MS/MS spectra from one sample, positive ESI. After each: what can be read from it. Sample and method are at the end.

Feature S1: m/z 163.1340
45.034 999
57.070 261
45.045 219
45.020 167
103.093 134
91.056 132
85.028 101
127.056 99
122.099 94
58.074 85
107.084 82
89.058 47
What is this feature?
Small ions: 57.070 C4H9+, 45.034 C2H5O+. It comes off at 1478 s.

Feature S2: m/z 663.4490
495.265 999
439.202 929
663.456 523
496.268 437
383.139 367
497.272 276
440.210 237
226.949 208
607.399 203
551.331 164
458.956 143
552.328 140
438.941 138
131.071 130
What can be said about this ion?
Ion formula C42H64O4P+; adduct and structure open. A better scan would help confirm this. Estimated probability 0.97. It comes off at 1494 s.
Candidates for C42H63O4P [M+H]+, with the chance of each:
- Tris(2,4-di-tert-butylphenyl)phosphate, CC(C)(C)c1ccc(OP(=O)(Oc2ccc(C(C)(C)C)cc2C(C)(C)C)Oc2ccc(C(C)(C)C)cc2C(C)(C)C)c(C(C)(C)C)c1 (13%)
- tris(2,6-ditert-butylphenyl) phosphate, CC(C)(C)c1cccc(C(C)(C)C)c1OP(=O)(Oc1c(C(C)(C)C)cccc1C(C)(C)C)Oc1c(C(C)(C)C)cccc1C(C)(C)C (3%)
- something else (84%)
Peak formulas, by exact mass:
- 663.456 C42H64O4P+ (precursor)
- 495.265 C30H40O4P+
- 440.210 C26H33O4P+•
- 439.202 C26H32O4P+
- 383.139 C22H24O4P+

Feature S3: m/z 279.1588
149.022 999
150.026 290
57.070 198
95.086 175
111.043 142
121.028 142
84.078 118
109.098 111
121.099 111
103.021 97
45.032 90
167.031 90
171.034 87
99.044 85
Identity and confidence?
C16H23O4+; most likely C16H22O4 as [M+H]+. No structure assigned. Class: Benzene and substituted derivatives. Estimated probability 0.88. It comes off at 1490 s.
Candidates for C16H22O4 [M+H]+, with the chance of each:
- Diisobutyl phthalate, CC(C)COC(=O)c1ccccc1C(=O)OCC(C)C (13%)
- Dibutyl phthalate, CCCCOC(=O)c1ccccc1C(=O)OCCCC (3%)
- something else (84%)
Peak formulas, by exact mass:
- 149.022 C8H5O3+
- 121.028 C7H5O2+
- 111.043 C6H7O2+
- 99.044 C5H7O2+
- 95.086 C7H11+
- 57.070 C4H9+

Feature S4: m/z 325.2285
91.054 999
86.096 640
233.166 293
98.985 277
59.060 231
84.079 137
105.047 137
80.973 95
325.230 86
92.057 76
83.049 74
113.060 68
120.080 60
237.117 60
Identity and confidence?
Likely Denatonium, CC[N+](CC)(CC(=O)Nc1c(C)cccc1C)Cc1ccccc1 (C21H29N2O, [M]+). Class: Carboxylic acids and derivatives. Estimated probability 0.87. It comes off at 1484 s.
Candidates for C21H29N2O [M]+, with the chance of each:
- Denatonium, CC[N+](CC)(CC(=O)Nc1c(C)cccc1C)Cc1ccccc1 (87%)
- something else (13%)
Peak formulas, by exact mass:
- 325.230 C21H29N2O+ (precursor)
- 120.080 C8H10N+
- 91.054 C7H7+ benzyl/tropylium
- 86.096 C5H12N+
- 84.079 C5H10N+
- 83.049 C5H7O+
- 59.060 C2H7N2+

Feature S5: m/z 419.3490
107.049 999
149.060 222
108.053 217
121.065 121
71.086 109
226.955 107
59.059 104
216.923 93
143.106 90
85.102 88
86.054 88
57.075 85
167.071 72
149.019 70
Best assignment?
Ion formula C27H47O3+; adduct and structure open. A better scan would help confirm this. Estimated probability 0.96. It comes off at 1490 s.
Candidates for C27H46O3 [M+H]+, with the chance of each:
- octadecyl 3-(4-hydroxyphenyl)propanoate, CCCCCCCCCCCCCCCCCCOC(=O)CCc1ccc(O)cc1 (11%)
- 21-(4-hydroxyphenyl)henicosanoic acid, O=C(O)CCCCCCCCCCCCCCCCCCCCc1ccc(O)cc1 (6%)
- nonadecyl 2-(4-hydroxyphenyl)acetate, CCCCCCCCCCCCCCCCCCCOC(=O)Cc1ccc(O)cc1 (5%)
- 3-(4-octadecoxyphenyl)propanoic acid, CCCCCCCCCCCCCCCCCCOc1ccc(CCC(=O)O)cc1 (5%)
- octadecyl 3-(2-hydroxyphenyl)propanoate, CCCCCCCCCCCCCCCCCCOC(=O)CCc1ccccc1O (4%)
- something else (69%)
Peak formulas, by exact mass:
- 167.071 C9H11O3+
- 149.060 C9H9O2+
- 143.106 C8H15O2+
- 121.065 C8H9O+
- 107.049 C7H7O+
- 85.102 C6H13+
- 71.086 C5H11+

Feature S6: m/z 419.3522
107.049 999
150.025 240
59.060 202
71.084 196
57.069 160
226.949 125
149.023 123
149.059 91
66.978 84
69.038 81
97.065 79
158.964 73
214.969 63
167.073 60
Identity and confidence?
Ion formula C27H47O3+; adduct and structure open. A better scan would help confirm this. Estimated probability 0.96. It comes off at 1490 s.
Candidates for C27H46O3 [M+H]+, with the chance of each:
- octadecyl 3-(4-hydroxyphenyl)propanoate, CCCCCCCCCCCCCCCCCCOC(=O)CCc1ccc(O)cc1 (11%)
- 21-(4-hydroxyphenyl)henicosanoic acid, O=C(O)CCCCCCCCCCCCCCCCCCCCc1ccc(O)cc1 (6%)
- nonadecyl 2-(4-hydroxyphenyl)acetate, CCCCCCCCCCCCCCCCCCCOC(=O)Cc1ccc(O)cc1 (5%)
- 3-(4-octadecoxyphenyl)propanoic acid, CCCCCCCCCCCCCCCCCCOc1ccc(CCC(=O)O)cc1 (5%)
- octadecyl 3-(2-hydroxyphenyl)propanoate, CCCCCCCCCCCCCCCCCCOC(=O)CCc1ccccc1O (4%)
- something else (69%)
Peak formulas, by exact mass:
- 149.059 C9H9O2+
- 107.049 C7H7O+
- 97.065 C6H9O+
- 57.069 C4H9+

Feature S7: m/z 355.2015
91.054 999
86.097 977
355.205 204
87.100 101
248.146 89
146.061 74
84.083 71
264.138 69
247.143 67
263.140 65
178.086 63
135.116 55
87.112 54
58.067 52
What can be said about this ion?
Small ions: 91.054 C7H7+, 86.097 C5H12N+. Possible markers: 91.054 (benzyl or tropylium), 86.097 (leucine or isoleucine immonium). It comes off at 1483 s.

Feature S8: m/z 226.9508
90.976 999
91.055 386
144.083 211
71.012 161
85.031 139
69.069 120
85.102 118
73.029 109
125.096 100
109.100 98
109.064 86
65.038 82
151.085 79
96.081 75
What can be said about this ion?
Not annotated. It comes off at 1485 s.

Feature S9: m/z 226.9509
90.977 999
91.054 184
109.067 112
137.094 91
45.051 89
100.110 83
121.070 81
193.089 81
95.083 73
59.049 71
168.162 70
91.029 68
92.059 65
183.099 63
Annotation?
No confident match or formula. It comes off at 1486 s.

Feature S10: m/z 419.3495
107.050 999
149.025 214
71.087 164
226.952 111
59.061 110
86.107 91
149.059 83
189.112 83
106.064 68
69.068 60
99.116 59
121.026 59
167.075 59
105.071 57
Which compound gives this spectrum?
Tentatively octadecyl 3-(4-hydroxyphenyl)propanoate, CCCCCCCCCCCCCCCCCCOC(=O)CCc1ccc(O)cc1 or a related isomer (C27H46O3, [M+H]+). A better scan would help confirm this. Estimated probability 0.57. It comes off at 1477 s.
Candidates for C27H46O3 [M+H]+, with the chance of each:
- octadecyl 3-(4-hydroxyphenyl)propanoate, CCCCCCCCCCCCCCCCCCOC(=O)CCc1ccc(O)cc1 (57%)
- 3-(4-octadecoxyphenyl)propanoic acid, CCCCCCCCCCCCCCCCCCOc1ccc(CCC(=O)O)cc1 (5%)
- something else (38%)
Peak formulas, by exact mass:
- 149.059 C9H9O2+
- 107.050 C7H7O+
- 99.116 C7H15+

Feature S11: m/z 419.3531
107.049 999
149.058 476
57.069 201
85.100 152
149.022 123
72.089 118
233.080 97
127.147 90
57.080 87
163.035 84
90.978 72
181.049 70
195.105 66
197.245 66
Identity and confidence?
C27H47O3+; most likely C27H46O3 as [M+H]+. No structure assigned. A better scan would help confirm this. Estimated probability 0.87. It comes off at 1476 s.
Candidates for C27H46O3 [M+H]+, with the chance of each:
- octadecyl 3-(4-hydroxyphenyl)propanoate, CCCCCCCCCCCCCCCCCCOC(=O)CCc1ccc(O)cc1 (27%)
- 3-(4-octadecoxyphenyl)propanoic acid, CCCCCCCCCCCCCCCCCCOc1ccc(CCC(=O)O)cc1 (3%)
- something else (70%)
Peak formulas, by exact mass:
- 149.058 C9H9O2+
- 127.147 C9H19+
- 107.049 C7H7O+
- 85.100 C6H13+
- 57.069 C4H9+

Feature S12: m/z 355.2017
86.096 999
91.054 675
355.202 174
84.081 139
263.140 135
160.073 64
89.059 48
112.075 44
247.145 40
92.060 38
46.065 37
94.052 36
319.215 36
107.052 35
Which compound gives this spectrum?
Small ions: 91.054 C7H7+, 86.096 C5H12N+, 84.081 C5H10N+. Possible markers: 91.054 (benzyl or tropylium), 86.096 (leucine or isoleucine immonium). Ranked ion formulas (unconfirmed): C21H27N2O3+ (73% of fragment height). It comes off at 1495 s.

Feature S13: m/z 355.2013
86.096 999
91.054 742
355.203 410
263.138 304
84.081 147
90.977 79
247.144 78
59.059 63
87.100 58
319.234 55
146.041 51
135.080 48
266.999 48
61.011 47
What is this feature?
Small ions: 91.054 C7H7+, 86.096 C5H12N+, 84.081 C5H10N+, 59.059 C2H7N2+. Possible markers: 91.054 (benzyl or tropylium), 86.096 (leucine or isoleucine immonium). Ranked ion formulas (unconfirmed): C21H27N2O3+ (65% of fragment height). It comes off at 1482 s.

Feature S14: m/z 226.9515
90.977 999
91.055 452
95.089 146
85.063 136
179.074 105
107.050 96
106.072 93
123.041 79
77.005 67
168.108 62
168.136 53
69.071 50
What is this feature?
Unassigned. It comes off at 1473 s.

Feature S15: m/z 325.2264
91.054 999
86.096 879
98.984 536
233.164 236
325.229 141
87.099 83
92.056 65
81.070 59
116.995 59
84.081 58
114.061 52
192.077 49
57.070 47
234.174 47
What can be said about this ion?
Likely Denatonium, CC[N+](CC)(CC(=O)Nc1c(C)cccc1C)Cc1ccccc1 (C21H29N2O, [M]+). Class: Carboxylic acids and derivatives. Estimated probability 0.88. It comes off at 1483 s.
Candidates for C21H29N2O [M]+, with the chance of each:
- Denatonium, CC[N+](CC)(CC(=O)Nc1c(C)cccc1C)Cc1ccccc1 (88%)
- something else (12%)
Peak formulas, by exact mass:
- 325.229 C21H29N2O+ (precursor)
- 233.164 C14H21N2O+ (loss of C7H8)
- 91.054 C7H7+ benzyl/tropylium
- 86.096 C5H12N+
- 84.081 C5H10N+
- 81.070 C6H9+
- 57.070 C4H9+

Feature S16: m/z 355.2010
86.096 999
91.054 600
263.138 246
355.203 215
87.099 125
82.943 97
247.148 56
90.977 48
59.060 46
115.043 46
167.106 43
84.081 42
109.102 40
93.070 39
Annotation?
Small ions: 91.054 C7H7+, 86.096 C5H12N+. Possible markers: 91.054 (benzyl or tropylium), 86.096 (leucine or isoleucine immonium). Ranked ion formulas (unconfirmed): C21H27N2O3+ (66% of fragment height). It comes off at 1482 s.

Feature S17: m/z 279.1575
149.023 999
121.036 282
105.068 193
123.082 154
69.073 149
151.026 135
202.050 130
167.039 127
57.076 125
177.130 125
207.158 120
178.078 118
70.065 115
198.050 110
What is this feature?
Small ions: 70.065 C4H8N+. It comes off at 1479 s.

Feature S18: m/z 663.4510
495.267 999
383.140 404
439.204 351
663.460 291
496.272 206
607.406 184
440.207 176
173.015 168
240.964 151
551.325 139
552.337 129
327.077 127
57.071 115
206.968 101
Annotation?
Likely Tris(2,4-di-tert-butylphenyl)phosphate, CC(C)(C)c1ccc(OP(=O)(Oc2ccc(C(C)(C)C)cc2C(C)(C)C)Oc2ccc(C(C)(C)C)cc2C(C)(C)C)c(C(C)(C)C)c1 or a close isomer (C42H63O4P, [M+H]+). Estimated probability 0.74. It comes off at 1493 s.
Candidates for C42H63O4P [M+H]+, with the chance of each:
- Tris(2,4-di-tert-butylphenyl)phosphate, CC(C)(C)c1ccc(OP(=O)(Oc2ccc(C(C)(C)C)cc2C(C)(C)C)Oc2ccc(C(C)(C)C)cc2C(C)(C)C)c(C(C)(C)C)c1 (35%)
- tris(2,5-ditert-butylphenyl) phosphate, CC(C)(C)c1ccc(C(C)(C)C)c(OP(=O)(Oc2cc(C(C)(C)C)ccc2C(C)(C)C)Oc2cc(C(C)(C)C)ccc2C(C)(C)C)c1 (5%)
- tris(2,3-ditert-butylphenyl) phosphate, CC(C)(C)c1cccc(OP(=O)(Oc2cccc(C(C)(C)C)c2C(C)(C)C)Oc2cccc(C(C)(C)C)c2C(C)(C)C)c1C(C)(C)C (3%)
- something else (57%)
Peak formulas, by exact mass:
- 552.337 C34H49O4P+•
- 551.325 C34H48O4P+
- 495.267 C30H40O4P+
- 439.204 C26H32O4P+
- 383.140 C22H24O4P+
- 327.077 C18H16O4P+
- 57.071 C4H9+

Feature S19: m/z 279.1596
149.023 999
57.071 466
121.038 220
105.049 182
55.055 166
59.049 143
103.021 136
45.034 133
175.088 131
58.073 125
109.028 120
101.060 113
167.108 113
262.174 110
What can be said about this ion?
C16H23O4+; most likely C16H22O4 as [M+H]+. No structure assigned. Class: Benzene and substituted derivatives. Estimated probability 0.86. It comes off at 1485 s.
Candidates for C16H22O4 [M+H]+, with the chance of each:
- Dibutyl phthalate, CCCCOC(=O)c1ccccc1C(=O)OCCCC (10%)
- Diisobutyl phthalate, CC(C)COC(=O)c1ccccc1C(=O)OCC(C)C (6%)
- something else (84%)
Peak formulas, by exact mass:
- 149.023 C8H5O3+
- 109.028 C6H5O2+
- 101.060 C5H9O2+
- 59.049 C3H7O+
- 55.055 C4H7+
- 45.034 C2H5O+

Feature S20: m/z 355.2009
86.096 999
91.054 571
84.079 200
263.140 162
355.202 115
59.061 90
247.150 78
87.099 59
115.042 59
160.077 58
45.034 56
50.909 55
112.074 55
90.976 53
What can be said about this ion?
Small ions: 91.054 C7H7+, 86.096 C5H12N+, 84.079 C5H10N+, 59.061 C2H7N2+, 45.034 C2H5O+. Possible markers: 91.054 (benzyl or tropylium), 86.096 (leucine or isoleucine immonium), 84.079 (lysine or pipecolate immonium). It comes off at 1495 s.

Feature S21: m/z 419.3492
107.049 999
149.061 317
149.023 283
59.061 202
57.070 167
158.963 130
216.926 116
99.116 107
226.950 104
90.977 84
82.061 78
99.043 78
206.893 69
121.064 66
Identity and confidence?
C27H47O3+; most likely C27H46O3 as [M+H]+. No structure assigned. A better scan would help confirm this. Estimated probability 0.80. It comes off at 1472 s.
Candidates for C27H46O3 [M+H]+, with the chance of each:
- decyl 3-(3,5-ditert-butyl-4-hydroxyphenyl)propanoate, CCCCCCCCCCOC(=O)CCc1cc(C(C)(C)C)c(O)c(C(C)(C)C)c1 (19%)
- octadecyl 3-(4-hydroxyphenyl)propanoate, CCCCCCCCCCCCCCCCCCOC(=O)CCc1ccc(O)cc1 (4%)
- something else (77%)
Peak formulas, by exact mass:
- 121.064 C8H9O+
- 107.049 C7H7O+
- 99.116 C7H15+
- 99.043 C5H7O2+
- 57.070 C4H9+

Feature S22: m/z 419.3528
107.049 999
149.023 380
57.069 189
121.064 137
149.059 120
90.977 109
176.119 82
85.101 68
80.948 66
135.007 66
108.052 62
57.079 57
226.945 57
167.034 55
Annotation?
C27H47O3+; most likely C27H46O3 as [M+H]+. No structure assigned. Class: Fatty Acyls. Estimated probability 0.93. It comes off at 1479 s.
Candidates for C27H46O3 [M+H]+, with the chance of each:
- octadecyl 3-(4-hydroxyphenyl)propanoate, CCCCCCCCCCCCCCCCCCOC(=O)CCc1ccc(O)cc1 (29%)
- something else (71%)
Peak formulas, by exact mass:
- 149.059 C9H9O2+
- 121.064 C8H9O+
- 107.049 C7H7O+
- 85.101 C6H13+
- 57.069 C4H9+

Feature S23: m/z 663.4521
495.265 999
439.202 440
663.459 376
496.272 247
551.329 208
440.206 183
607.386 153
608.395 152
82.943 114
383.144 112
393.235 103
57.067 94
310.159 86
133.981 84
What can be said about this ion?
Likely Tris(2,4-di-tert-butylphenyl)phosphate, CC(C)(C)c1ccc(OP(=O)(Oc2ccc(C(C)(C)C)cc2C(C)(C)C)Oc2ccc(C(C)(C)C)cc2C(C)(C)C)c(C(C)(C)C)c1 (C42H63O4P, [M+H]+). Class: Organic phosphoric acids and derivatives. Estimated probability 0.77. It comes off at 1480 s.
Candidates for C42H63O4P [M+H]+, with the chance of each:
- Tris(2,4-di-tert-butylphenyl)phosphate, CC(C)(C)c1ccc(OP(=O)(Oc2ccc(C(C)(C)C)cc2C(C)(C)C)Oc2ccc(C(C)(C)C)cc2C(C)(C)C)c(C(C)(C)C)c1 (77%)
- something else (23%)
Peak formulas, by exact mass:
- 663.459 C42H64O4P+ (precursor)
- 608.395 C38H57O4P+•
- 607.386 C38H56O4P+ (loss of C4H8)
- 551.329 C34H48O4P+
- 496.272 C30H41O4P+•
- 495.265 C30H40O4P+
- 439.202 C26H32O4P+

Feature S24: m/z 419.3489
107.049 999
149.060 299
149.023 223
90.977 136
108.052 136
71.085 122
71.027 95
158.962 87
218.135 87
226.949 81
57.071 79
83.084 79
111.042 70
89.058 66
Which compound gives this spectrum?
Best ion formula, uncertain: C27H47O3+. Estimated probability 0.71. It comes off at 1491 s.
Candidates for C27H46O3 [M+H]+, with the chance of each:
- 21-(4-hydroxyphenyl)henicosanoic acid, O=C(O)CCCCCCCCCCCCCCCCCCCCc1ccc(O)cc1 (14%)
- octadecyl 3-(4-hydroxyphenyl)propanoate, CCCCCCCCCCCCCCCCCCOC(=O)CCc1ccc(O)cc1 (6%)
- something else (80%)
Peak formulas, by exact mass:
- 149.060 C9H9O2+
- 107.049 C7H7O+
- 71.085 C5H11+

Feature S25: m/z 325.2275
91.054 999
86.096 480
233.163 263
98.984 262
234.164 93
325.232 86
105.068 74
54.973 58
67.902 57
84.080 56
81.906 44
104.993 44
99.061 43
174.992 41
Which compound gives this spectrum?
Likely Denatonium, CC[N+](CC)(CC(=O)Nc1c(C)cccc1C)Cc1ccccc1 (C21H29N2O, [M]+). Class: Carboxylic acids and derivatives. Estimated probability 0.87. It comes off at 1484 s.
Candidates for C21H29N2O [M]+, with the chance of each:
- Denatonium, CC[N+](CC)(CC(=O)Nc1c(C)cccc1C)Cc1ccccc1 (87%)
- something else (13%)
Peak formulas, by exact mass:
- 233.163 C14H21N2O+ (loss of C7H8)
- 105.068 C8H9+
- 91.054 C7H7+ benzyl/tropylium
- 86.096 C5H12N+
- 84.080 C5H10N+

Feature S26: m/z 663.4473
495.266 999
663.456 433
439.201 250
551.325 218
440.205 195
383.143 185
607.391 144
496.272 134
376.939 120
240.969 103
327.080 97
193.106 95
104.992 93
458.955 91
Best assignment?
Likely Tris(2,4-di-tert-butylphenyl)phosphate, CC(C)(C)c1ccc(OP(=O)(Oc2ccc(C(C)(C)C)cc2C(C)(C)C)Oc2ccc(C(C)(C)C)cc2C(C)(C)C)c(C(C)(C)C)c1 (C42H63O4P, [M+H]+). Class: Organic phosphoric acids and derivatives. Estimated probability 0.78. It comes off at 1481 s.
Candidates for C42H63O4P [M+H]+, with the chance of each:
- Tris(2,4-di-tert-butylphenyl)phosphate, CC(C)(C)c1ccc(OP(=O)(Oc2ccc(C(C)(C)C)cc2C(C)(C)C)Oc2ccc(C(C)(C)C)cc2C(C)(C)C)c(C(C)(C)C)c1 (78%)
- something else (22%)
Peak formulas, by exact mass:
- 663.456 C42H64O4P+ (precursor)
- 607.391 C38H56O4P+ (loss of C4H8)
- 551.325 C34H48O4P+
- 495.266 C30H40O4P+
- 439.201 C26H32O4P+

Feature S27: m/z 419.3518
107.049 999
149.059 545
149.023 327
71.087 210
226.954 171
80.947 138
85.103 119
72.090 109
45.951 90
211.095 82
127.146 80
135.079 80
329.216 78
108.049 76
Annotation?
C27H47O3+; most likely C27H46O3 as [M+H]+. No structure assigned. A better scan would help confirm this. Estimated probability 0.78. It comes off at 1479 s.
Candidates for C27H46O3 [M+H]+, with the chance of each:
- decyl 3-(3,5-ditert-butyl-4-hydroxyphenyl)propanoate, CCCCCCCCCCOC(=O)CCc1cc(C(C)(C)C)c(O)c(C(C)(C)C)c1 (28%)
- octadecyl 3-(4-hydroxyphenyl)propanoate, CCCCCCCCCCCCCCCCCCOC(=O)CCc1ccc(O)cc1 (8%)
- CCC(C)CCCCCCOC(=O)CCc1cc(C(C)(C)C)c(O)c(C(C)(C)C)c1 (5%)
- octadecyl 3-(2-hydroxyphenyl)propanoate, CCCCCCCCCCCCCCCCCCOC(=O)CCc1ccccc1O (5%)
- octadecyl 3-(3-hydroxyphenyl)propanoate, CCCCCCCCCCCCCCCCCCOC(=O)CCc1cccc(O)c1 (3%)
- something else (51%)
Peak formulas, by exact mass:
- 149.059 C9H9O2+
- 107.049 C7H7O+

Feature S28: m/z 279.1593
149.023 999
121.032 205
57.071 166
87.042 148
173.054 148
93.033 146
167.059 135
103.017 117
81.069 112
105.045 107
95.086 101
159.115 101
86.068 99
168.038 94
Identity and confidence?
C16H23O4+; most likely C16H22O4 as [M+H]+. No structure assigned. Class: Benzene and substituted derivatives. Estimated probability 0.86. It comes off at 1478 s.
Candidates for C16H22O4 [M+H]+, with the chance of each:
- Octyl hydrogen phthalate, CCCCCCCCOC(=O)c1ccccc1C(=O)O (11%)
- Diisobutyl phthalate, CC(C)COC(=O)c1ccccc1C(=O)OCC(C)C (6%)
- Dibutyl phthalate, CCCCOC(=O)c1ccccc1C(=O)OCCCC (4%)
- something else (79%)
Peak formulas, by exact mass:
- 149.023 C8H5O3+
- 95.086 C7H11+
- 93.033 C6H5O+
- 81.069 C6H9+

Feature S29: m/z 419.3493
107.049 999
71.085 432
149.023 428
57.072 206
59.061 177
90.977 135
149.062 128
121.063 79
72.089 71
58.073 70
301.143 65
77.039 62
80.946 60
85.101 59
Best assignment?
Tentatively octadecyl 3-(4-hydroxyphenyl)propanoate, CCCCCCCCCCCCCCCCCCOC(=O)CCc1ccc(O)cc1 or a related isomer (C27H46O3, [M+H]+). A better scan would help confirm this. Estimated probability 0.57. It comes off at 1477 s.
Candidates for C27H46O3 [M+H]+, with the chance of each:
- octadecyl 3-(4-hydroxyphenyl)propanoate, CCCCCCCCCCCCCCCCCCOC(=O)CCc1ccc(O)cc1 (57%)
- 3-(4-octadecoxyphenyl)propanoic acid, CCCCCCCCCCCCCCCCCCOc1ccc(CCC(=O)O)cc1 (5%)
- something else (38%)
Peak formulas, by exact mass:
- 107.049 C7H7O+
- 85.101 C6H13+
- 77.039 C6H5+
- 71.085 C5H11+

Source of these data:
Organism or sample type: Nepenthes x ventrata
Acquired on: Bruker Daltonics maXis series
Preparation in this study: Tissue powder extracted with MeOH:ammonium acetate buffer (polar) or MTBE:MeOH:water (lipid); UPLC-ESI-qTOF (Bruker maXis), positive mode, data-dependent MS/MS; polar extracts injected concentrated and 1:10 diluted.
Run details: method: diluted 1:10 injection, positive mode; treatment: untreated (no prey); extract: non-polar (MTBE); material: pitcher tissue; time: 72 h
Study: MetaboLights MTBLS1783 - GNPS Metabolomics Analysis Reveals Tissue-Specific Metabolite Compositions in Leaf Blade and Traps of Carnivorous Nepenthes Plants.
Keywords: GNPS Metabolomics MetaboLights
